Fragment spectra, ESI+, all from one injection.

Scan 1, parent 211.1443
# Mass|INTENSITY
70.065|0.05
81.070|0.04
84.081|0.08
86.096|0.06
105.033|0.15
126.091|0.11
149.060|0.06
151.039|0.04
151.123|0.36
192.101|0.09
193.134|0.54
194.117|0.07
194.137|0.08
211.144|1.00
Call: Losses from the precursor: NH3 to 194.117, H2O to 193.134, C2H4O2 to 151.123. Ion formula C11H19N2O2+; adduct and structure open. This scan alone may not settle the call. Confidence 0.91. Elutes at 1.4 min.

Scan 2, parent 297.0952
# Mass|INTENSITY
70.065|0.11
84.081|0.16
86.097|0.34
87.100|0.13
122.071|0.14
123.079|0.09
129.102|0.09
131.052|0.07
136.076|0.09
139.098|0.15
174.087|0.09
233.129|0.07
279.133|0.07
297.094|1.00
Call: Likely inorganic or metal-containing ion. This scan alone may not settle the call. Confidence 0.50. Elutes at 1.5 min.

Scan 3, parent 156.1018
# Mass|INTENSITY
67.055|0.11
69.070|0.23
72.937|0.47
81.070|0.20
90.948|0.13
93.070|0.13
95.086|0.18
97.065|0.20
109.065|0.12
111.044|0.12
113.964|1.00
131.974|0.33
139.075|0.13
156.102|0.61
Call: Losses from the precursor: NH3 to 139.075, C2H7N to 111.044, C2H5NO2 to 81.070. Ion formula C8H14NO2+; adduct and structure open. Elutes at 1.5 min.

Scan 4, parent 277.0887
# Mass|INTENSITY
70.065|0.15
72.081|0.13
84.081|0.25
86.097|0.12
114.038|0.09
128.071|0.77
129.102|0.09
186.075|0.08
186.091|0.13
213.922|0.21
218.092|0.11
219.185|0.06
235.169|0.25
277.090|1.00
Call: Low-mass fragments fit 86.097 C5H12N+, 72.081 C4H10N+, 70.065 C4H8N+. Often a marker: 86.097 (leucine or isoleucine immonium), 70.065 (proline immonium); isomers are possible. Elutes at 1.5 min.

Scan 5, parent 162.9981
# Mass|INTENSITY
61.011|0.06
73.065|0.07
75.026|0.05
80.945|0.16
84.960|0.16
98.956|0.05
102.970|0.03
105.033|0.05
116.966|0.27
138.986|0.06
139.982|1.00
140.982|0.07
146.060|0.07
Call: Likely inorganic or metal-containing ion. Confidence 0.80. Elutes at 1.5 min.

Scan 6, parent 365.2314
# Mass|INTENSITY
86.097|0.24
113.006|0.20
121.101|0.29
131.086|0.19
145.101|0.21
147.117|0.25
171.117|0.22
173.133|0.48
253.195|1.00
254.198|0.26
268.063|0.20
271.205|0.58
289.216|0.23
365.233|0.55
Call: Low-mass fragments fit 173.133 C13H17+, 171.117 C13H15+, 147.117 C11H15+, 145.101 C11H13+, 131.086 C10H11+, 86.097 C5H12N+. Often a marker: 86.097 (leucine or isoleucine immonium); isomers are possible. Elutes at 1.5 min.

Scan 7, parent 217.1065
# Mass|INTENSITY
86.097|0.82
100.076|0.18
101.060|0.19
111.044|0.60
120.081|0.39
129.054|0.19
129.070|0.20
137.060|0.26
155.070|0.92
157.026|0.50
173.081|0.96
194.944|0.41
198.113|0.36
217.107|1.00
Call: Tentative composition C9H14N4NaO+. Elutes at 1.5 min.

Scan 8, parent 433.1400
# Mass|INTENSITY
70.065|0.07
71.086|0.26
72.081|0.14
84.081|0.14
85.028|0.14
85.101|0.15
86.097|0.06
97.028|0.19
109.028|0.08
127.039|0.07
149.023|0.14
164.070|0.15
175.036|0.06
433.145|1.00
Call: Low-mass fragments fit 86.097 C5H12N+, 85.101 C6H13+, 85.028 C4H5O2+, 84.081 C5H10N+, 72.081 C4H10N+, 71.086 C5H11+, 70.065 C4H8N+. Often a marker: 86.097 (leucine or isoleucine immonium), 84.081 (lysine or pipecolate immonium), 70.065 (proline immonium); isomers are possible. Tentative formulas, best first: C24H21N2O6+ (90% of fragment height). Elutes at 1.5 min.

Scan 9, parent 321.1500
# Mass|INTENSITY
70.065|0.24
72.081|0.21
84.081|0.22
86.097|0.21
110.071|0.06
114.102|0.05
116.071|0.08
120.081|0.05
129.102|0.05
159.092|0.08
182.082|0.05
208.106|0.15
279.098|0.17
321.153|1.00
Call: Low-mass fragments fit 120.081 C8H10N+, 116.071 C5H10NO2+, 86.097 C5H12N+, 84.081 C5H10N+, 72.081 C4H10N+, 70.065 C4H8N+. Often a marker: 120.081 (phenylalanine immonium), 86.097 (leucine or isoleucine immonium), 84.081 (lysine or pipecolate immonium); isomers are possible. Elutes at 1.5 min.

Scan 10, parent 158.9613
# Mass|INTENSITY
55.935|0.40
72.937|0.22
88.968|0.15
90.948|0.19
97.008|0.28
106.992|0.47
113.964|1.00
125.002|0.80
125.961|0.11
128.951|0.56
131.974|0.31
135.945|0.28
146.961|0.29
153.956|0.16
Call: Likely inorganic or metal-containing ion. Confidence 0.80. Elutes at 1.4 min.

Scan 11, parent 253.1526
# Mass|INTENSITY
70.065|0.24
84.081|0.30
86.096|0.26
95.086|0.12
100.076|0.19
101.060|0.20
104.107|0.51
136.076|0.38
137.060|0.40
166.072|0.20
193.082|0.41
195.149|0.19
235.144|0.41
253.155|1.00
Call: Low-mass fragments fit 104.107 C5H14NO+, 95.086 C7H11+, 86.096 C5H12N+, 84.081 C5H10N+, 70.065 C4H8N+. Often a marker: 104.107 (choline), 86.096 (leucine or isoleucine immonium), 84.081 (lysine or pipecolate immonium); isomers are possible. Elutes at 1.4 min.

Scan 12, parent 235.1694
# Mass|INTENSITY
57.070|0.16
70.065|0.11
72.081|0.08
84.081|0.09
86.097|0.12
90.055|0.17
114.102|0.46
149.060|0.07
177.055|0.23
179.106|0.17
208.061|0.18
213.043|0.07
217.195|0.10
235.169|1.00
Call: Losses from the precursor: C4H8 to 179.106. Low-mass fragments fit 86.097 C5H12N+, 84.081 C5H10N+, 72.081 C4H10N+, 70.065 C4H8N+, 57.070 C4H9+. Often a marker: 86.097 (leucine or isoleucine immonium), 84.081 (lysine or pipecolate immonium), 70.065 (proline immonium); isomers are possible. Elutes at 1.5 min.

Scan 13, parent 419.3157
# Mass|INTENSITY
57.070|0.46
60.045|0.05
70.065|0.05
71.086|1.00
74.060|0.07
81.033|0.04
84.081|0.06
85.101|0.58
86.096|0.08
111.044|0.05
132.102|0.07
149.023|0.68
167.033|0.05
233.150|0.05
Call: Likely formula C26H42O4 ([M+H]+, ion C26H43O4+). Confidence 0.95. Elutes at 1.5 min.
Structure candidates for C26H42O4 [M+H]+, most likely first: Diisononyl phthalate, CC(C)CCCCCCOC(=O)c1ccccc1C(=O)OCCCCCCC(C)C, p=0.30; Bis(3,5,5-trimethylhexyl) phthalate, CC(CCOC(=O)c1ccccc1C(=O)OCCC(C)CC(C)(C)C)CC(C)(C)C, p=0.05; bis(2,4-dimethylheptyl) benzene-1,2-dicarboxylate, CCCC(C)CC(C)COC(=O)c1ccccc1C(=O)OCC(C)CC(C)CCC, p=0.03; other, p=0.62

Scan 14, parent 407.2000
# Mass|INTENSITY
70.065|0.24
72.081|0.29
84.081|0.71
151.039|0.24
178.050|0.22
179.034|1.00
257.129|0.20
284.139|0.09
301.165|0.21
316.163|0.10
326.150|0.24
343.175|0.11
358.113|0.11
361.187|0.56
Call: Low-mass fragments fit 84.081 C5H10N+, 72.081 C4H10N+, 70.065 C4H8N+. Often a marker: 84.081 (lysine or pipecolate immonium), 70.065 (proline immonium); isomers are possible. Elutes at 1.4 min.

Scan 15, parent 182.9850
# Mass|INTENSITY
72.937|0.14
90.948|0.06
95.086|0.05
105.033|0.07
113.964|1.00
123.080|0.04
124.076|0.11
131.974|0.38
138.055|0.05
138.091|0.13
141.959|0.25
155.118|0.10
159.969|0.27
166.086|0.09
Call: Likely inorganic or metal-containing ion. Confidence 0.80. Elutes at 1.5 min.

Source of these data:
Sample origin: Rattus norvegicus
Acquired on: Q Exactive
Sample metadata: material: feces
Dataset: ONR RatStudy
Repository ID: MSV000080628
